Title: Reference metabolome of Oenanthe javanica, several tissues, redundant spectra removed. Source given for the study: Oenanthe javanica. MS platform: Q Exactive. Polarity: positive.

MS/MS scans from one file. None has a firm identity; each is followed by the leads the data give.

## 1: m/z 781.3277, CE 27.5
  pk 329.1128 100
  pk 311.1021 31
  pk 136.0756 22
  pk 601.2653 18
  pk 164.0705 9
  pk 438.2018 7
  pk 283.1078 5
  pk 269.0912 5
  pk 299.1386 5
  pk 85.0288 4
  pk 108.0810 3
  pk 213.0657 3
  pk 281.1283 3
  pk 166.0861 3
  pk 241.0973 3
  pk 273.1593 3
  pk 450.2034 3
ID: Losses from the precursor: C6H12O6 to 601.2653. Small ions: 136.0756 C8H10NO+. Possible markers: 136.0756 (tyrosine immonium). No confident formula. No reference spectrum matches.

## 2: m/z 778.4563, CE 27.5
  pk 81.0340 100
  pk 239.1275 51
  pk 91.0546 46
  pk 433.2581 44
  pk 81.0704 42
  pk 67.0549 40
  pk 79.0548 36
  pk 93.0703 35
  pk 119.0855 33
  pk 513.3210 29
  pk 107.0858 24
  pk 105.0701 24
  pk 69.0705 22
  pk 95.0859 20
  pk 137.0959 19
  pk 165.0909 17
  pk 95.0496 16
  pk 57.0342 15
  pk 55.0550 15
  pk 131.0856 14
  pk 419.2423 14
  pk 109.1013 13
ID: Small ions: 137.0959 C9H13O+, 131.0856 C10H11+, 119.0855 C9H11+, 109.1013 C8H13+, 107.0858 C8H11+, 105.0701 C8H9+, 95.0859 C7H11+, 95.0496 C6H7O+, 93.0703 C7H9+, 91.0546 C7H7+, 81.0704 C6H9+, 81.0340 C5H5O+, 79.0548 C6H7+. Possible markers: 91.0546 (benzyl or tropylium). No confident formula. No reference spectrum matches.

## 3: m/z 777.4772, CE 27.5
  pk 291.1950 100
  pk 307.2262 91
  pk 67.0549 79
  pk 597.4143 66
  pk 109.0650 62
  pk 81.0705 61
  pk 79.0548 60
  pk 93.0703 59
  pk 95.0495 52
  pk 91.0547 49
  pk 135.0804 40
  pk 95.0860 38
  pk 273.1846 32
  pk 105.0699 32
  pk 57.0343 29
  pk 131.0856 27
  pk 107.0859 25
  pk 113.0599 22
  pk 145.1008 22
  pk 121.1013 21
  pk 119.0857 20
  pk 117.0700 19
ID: Tentative composition C43H69O12+. (p = 0.81).
Assigned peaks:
  m/z 597.4143 C37H57O6+
  m/z 307.2262 C19H31O3+
  m/z 291.1950 C18H27O3+
  m/z 273.1846 C18H25O2+
  m/z 145.1008 C11H13+
  m/z 135.0804 C9H11O+
  m/z 131.0856 C10H11+
  m/z 121.1013 C9H13+
  m/z 119.0857 C9H11+
  m/z 117.0700 C9H9+
  m/z 113.0599 C6H9O2+
  m/z 109.0650 C7H9O+
  m/z 107.0859 C8H11+
  m/z 105.0699 C8H9+
  m/z 95.0860 C7H11+
  m/z 95.0495 C6H7O+
  m/z 93.0703 C7H9+
  m/z 91.0547 C7H7+
  m/z 81.0705 C6H9+
  m/z 79.0548 C6H7+
  m/z 67.0549 C5H7+
  m/z 57.0343 C3H5O+

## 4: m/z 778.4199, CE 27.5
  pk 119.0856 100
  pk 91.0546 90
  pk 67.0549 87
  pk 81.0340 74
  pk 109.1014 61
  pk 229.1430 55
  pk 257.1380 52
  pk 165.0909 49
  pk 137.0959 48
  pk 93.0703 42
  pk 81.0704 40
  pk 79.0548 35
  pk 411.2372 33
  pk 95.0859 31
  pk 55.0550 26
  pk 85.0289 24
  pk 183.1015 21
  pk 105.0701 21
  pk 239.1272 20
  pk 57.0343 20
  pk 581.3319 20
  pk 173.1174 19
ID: Small ions: 173.1174 C9H17O3+, 137.0959 C9H13O+, 119.0856 C9H11+, 109.1014 C8H13+, 105.0701 C8H9+, 95.0859 C7H11+, 93.0703 C7H9+, 91.0546 C7H7+, 85.0289 C4H5O2+, 81.0704 C6H9+, 81.0340 C5H5O+, 79.0548 C6H7+. Possible markers: 91.0546 (benzyl or tropylium). No confident formula. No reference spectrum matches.

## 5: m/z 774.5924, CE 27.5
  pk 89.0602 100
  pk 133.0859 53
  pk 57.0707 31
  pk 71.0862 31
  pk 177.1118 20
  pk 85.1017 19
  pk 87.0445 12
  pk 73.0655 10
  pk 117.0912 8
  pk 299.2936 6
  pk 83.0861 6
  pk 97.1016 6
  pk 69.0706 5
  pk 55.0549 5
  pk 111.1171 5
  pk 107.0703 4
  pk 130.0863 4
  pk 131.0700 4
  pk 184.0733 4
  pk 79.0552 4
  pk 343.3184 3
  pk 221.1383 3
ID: Ion C39H84NO13+, likely [M+NH4]+ of C39H80O13; structure open. (p = 0.78).
Candidates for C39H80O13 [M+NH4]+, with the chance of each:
  CCCCCCCCCCCCCCCOCCOCCOCCOCCOCCOCCOCCOCCOCCOCCOCCOCCO 8%
  CCCCCCCCCCCCCOCC(C)OCC(C)OCCOCCOCCOCCOCCOCCOCCOCCOCCOCCO (in silico) 3%
  CCCCCCCCCCCCOCC(C)OCC(C)OCC(C)OCCOCCOCCOCCOCCOCCOCCOCCOCCO (in silico) 3%
  not listed 86%
Assigned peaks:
  m/z 177.1118 C8H17O4+
  m/z 133.0859 C6H13O3+
  m/z 131.0700 C6H11O3+
  m/z 117.0912 C6H13O2+
  m/z 111.1171 C8H15+
  m/z 107.0703 C4H11O3+
  m/z 97.1016 C7H13+
  m/z 89.0602 C4H9O2+
  m/z 87.0445 C4H7O2+
  m/z 85.1017 C6H13+
  m/z 83.0861 C6H11+
  m/z 73.0655 C4H9O+
  m/z 71.0862 C5H11+
  m/z 69.0706 C5H9+
  m/z 57.0707 C4H9+
  m/z 55.0549 C4H7+

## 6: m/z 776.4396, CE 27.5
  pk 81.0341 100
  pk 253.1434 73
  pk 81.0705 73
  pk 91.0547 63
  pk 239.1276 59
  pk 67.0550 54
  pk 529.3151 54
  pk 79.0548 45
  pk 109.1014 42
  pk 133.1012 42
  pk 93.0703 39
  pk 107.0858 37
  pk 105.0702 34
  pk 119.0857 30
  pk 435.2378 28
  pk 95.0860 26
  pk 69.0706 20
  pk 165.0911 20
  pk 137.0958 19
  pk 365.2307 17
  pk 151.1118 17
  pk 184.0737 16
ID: Small ions: 151.1118 C10H15O+, 137.0958 C9H13O+, 133.1012 C10H13+, 119.0857 C9H11+, 109.1014 C8H13+, 107.0858 C8H11+, 105.0702 C8H9+, 95.0860 C7H11+, 93.0703 C7H9+, 91.0547 C7H7+, 81.0705 C6H9+, 81.0341 C5H5O+, 79.0548 C6H7+. Possible markers: 91.0547 (benzyl or tropylium). No confident formula. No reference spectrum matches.

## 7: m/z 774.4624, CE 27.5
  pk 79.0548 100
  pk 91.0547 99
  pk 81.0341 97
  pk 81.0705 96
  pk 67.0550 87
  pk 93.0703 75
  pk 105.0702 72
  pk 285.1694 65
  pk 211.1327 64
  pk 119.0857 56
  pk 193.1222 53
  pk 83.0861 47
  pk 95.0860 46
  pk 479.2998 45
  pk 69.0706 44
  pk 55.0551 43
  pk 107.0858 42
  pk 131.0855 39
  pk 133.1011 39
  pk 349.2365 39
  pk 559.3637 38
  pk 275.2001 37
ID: Ion C39H68NO14+, likely [M+NH4]+ of C39H64O14; structure open. (p = 0.81).
Assigned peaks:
  m/z 479.2998 C27H43O7+
  m/z 285.1694 C15H25O5+
  m/z 275.2001 C18H27O2+
  m/z 211.1327 C12H19O3+
  m/z 193.1222 C12H17O2+
  m/z 133.1011 C10H13+
  m/z 131.0855 C10H11+
  m/z 119.0857 C9H11+
  m/z 107.0858 C8H11+
  m/z 105.0702 C8H9+
  m/z 95.0860 C7H11+
  m/z 93.0703 C7H9+
  m/z 91.0547 C7H7+
  m/z 83.0861 C6H11+
  m/z 81.0705 C6H9+
  m/z 81.0341 C5H5O+
  m/z 79.0548 C6H7+
  m/z 69.0706 C5H9+
  m/z 67.0550 C5H7+
  m/z 55.0551 C4H7+

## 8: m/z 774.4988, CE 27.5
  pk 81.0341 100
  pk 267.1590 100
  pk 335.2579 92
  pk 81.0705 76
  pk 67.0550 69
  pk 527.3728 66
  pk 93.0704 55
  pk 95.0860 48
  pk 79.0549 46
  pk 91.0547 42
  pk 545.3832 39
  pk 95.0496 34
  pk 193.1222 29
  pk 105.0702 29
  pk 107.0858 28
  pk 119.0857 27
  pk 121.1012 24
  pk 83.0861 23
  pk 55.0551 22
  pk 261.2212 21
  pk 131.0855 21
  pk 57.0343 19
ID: Small ions: 131.0855 C10H11+, 121.1012 C9H13+, 119.0857 C9H11+, 107.0858 C8H11+, 105.0702 C8H9+, 95.0860 C7H11+, 95.0496 C6H7O+, 93.0704 C7H9+, 91.0547 C7H7+, 83.0861 C6H11+, 81.0705 C6H9+, 81.0341 C5H5O+. Possible markers: 91.0547 (benzyl or tropylium). No confident formula. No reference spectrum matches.

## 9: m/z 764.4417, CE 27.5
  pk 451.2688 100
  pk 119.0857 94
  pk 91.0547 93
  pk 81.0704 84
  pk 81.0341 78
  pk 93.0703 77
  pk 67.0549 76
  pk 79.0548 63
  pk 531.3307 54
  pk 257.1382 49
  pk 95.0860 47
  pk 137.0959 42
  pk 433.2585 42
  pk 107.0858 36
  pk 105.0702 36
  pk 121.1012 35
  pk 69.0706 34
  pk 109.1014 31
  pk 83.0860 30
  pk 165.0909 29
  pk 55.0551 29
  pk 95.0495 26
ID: Small ions: 137.0959 C9H13O+, 121.1012 C9H13+, 119.0857 C9H11+, 109.1014 C8H13+, 107.0858 C8H11+, 105.0702 C8H9+, 95.0860 C7H11+, 95.0495 C6H7O+, 93.0703 C7H9+, 91.0547 C7H7+, 83.0860 C6H11+, 81.0704 C6H9+, 81.0341 C5H5O+, 79.0548 C6H7+. Possible markers: 91.0547 (benzyl or tropylium). No confident formula. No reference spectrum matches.

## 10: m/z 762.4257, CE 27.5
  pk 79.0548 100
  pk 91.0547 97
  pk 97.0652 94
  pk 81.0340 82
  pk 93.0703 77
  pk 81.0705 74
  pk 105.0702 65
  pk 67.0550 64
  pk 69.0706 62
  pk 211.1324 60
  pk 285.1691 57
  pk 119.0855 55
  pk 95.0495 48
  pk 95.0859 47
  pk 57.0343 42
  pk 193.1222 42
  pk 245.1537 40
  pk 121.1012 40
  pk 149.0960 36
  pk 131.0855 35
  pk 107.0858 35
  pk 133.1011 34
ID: Small ions: 149.0960 C10H13O+, 133.1011 C10H13+, 131.0855 C10H11+, 121.1012 C9H13+, 119.0855 C9H11+, 107.0858 C8H11+, 105.0702 C8H9+, 97.0652 C6H9O+, 95.0859 C7H11+, 95.0495 C6H7O+, 93.0703 C7H9+, 91.0547 C7H7+, 81.0705 C6H9+, 81.0340 C5H5O+, 79.0548 C6H7+. Possible markers: 91.0547 (benzyl or tropylium). No confident formula. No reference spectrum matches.

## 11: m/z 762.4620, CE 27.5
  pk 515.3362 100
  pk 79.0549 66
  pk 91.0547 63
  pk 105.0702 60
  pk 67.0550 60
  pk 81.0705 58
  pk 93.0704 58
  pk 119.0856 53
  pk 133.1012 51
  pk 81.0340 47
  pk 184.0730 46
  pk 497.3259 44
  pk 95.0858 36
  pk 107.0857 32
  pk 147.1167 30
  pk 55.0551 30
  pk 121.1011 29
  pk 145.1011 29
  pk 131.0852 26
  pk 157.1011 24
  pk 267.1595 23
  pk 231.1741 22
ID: Small ions: 157.1011 C12H13+, 147.1167 C11H15+, 145.1011 C11H13+, 133.1012 C10H13+, 131.0852 C10H11+, 121.1011 C9H13+, 119.0856 C9H11+, 107.0857 C8H11+, 105.0702 C8H9+, 95.0858 C7H11+, 93.0704 C7H9+, 91.0547 C7H7+, 81.0705 C6H9+, 81.0340 C5H5O+. Possible markers: 91.0547 (benzyl or tropylium). No confident formula. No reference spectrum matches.

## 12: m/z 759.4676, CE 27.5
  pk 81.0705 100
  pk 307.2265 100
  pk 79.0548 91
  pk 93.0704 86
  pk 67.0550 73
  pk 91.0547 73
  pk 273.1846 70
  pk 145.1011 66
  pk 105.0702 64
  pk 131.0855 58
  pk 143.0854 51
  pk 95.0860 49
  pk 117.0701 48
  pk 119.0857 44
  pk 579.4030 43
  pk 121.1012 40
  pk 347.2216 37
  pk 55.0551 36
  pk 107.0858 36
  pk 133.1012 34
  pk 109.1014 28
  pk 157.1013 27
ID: Ranked ion formulas (unconfirmed): C43H67O11+ (score 0.65, explains 86%). If right, neutral C43H66O11, [M+H]+. Under C43H67O11+: main product ions: 347.2216 C21H31O4+, 307.2265 C19H31O3+, 273.1846 C18H25O2+, 157.1013 C12H13+, 145.1011 C11H13+, 143.0854 C11H11+, 133.1012 C10H13+, 131.0855 C10H11+, 121.1012 C9H13+, 119.0857 C9H11+, 117.0701 C9H9+, 109.1014 C8H13+, 107.0858 C8H11+, 105.0702 C8H9+, 95.0860 C7H11+, 93.0704 C7H9+, 91.0547 C7H7+, 81.0705 C6H9+, 79.0548 C6H7+, 67.0550 C5H7+, 55.0551 C4H7+. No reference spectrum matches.

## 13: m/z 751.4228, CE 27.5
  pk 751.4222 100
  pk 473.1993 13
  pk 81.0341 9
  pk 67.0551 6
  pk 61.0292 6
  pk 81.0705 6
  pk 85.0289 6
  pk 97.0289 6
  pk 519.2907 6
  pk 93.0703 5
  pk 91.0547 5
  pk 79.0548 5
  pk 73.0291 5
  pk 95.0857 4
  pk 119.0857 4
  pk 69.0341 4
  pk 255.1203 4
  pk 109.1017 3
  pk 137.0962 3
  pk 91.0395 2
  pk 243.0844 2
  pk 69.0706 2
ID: Ion C38H64NaO13+, likely [M+Na]+ of C38H64O13; structure open. (p = 0.79).
Assigned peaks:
  m/z 751.4222 C38H64NaO13+ (precursor)
  m/z 473.1993 C20H34NaO11+
  m/z 255.1203 C11H20NaO5+
  m/z 243.0844 C9H16NaO6+
  m/z 137.0962 C9H13O+
  m/z 119.0857 C9H11+
  m/z 109.1017 C8H13+
  m/z 97.0289 C5H5O2+
  m/z 95.0857 C7H11+
  m/z 93.0703 C7H9+
  m/z 91.0547 C7H7+
  m/z 91.0395 C3H7O3+
  m/z 85.0289 C4H5O2+
  m/z 81.0705 C6H9+
  m/z 81.0341 C5H5O+
  m/z 79.0548 C6H7+
  m/z 73.0291 C3H5O2+
  m/z 69.0706 C5H9+
  m/z 69.0341 C4H5O+
  m/z 67.0551 C5H7+
  m/z 61.0292 C2H5O2+

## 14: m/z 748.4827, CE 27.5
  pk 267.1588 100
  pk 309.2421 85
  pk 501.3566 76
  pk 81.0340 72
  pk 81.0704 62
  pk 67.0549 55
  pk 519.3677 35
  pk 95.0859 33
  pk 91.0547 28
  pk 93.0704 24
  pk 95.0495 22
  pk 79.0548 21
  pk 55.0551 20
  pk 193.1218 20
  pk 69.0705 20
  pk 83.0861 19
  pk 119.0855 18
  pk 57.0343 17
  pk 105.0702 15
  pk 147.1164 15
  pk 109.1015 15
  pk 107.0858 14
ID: Small ions: 119.0855 C9H11+, 109.1015 C8H13+, 107.0858 C8H11+, 105.0702 C8H9+, 95.0859 C7H11+, 95.0495 C6H7O+, 93.0704 C7H9+, 91.0547 C7H7+, 83.0861 C6H11+, 81.0704 C6H9+, 81.0340 C5H5O+, 79.0548 C6H7+. Possible markers: 91.0547 (benzyl or tropylium). No confident formula. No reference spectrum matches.

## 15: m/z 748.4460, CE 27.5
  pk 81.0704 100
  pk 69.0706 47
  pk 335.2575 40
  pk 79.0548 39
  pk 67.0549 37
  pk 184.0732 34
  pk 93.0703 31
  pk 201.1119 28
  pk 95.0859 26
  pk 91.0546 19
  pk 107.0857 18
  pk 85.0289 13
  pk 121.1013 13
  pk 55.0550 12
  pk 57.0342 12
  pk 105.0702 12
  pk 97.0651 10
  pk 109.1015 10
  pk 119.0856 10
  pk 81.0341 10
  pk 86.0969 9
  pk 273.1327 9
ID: Small ions: 121.1013 C9H13+, 119.0856 C9H11+, 109.1015 C8H13+, 107.0857 C8H11+, 105.0702 C8H9+, 97.0651 C6H9O+, 95.0859 C7H11+, 93.0703 C7H9+, 91.0546 C7H7+, 86.0969 C5H12N+, 85.0289 C4H5O2+, 81.0704 C6H9+, 81.0341 C5H5O+, 79.0548 C6H7+. Possible markers: 91.0546 (benzyl or tropylium). No confident formula. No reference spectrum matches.
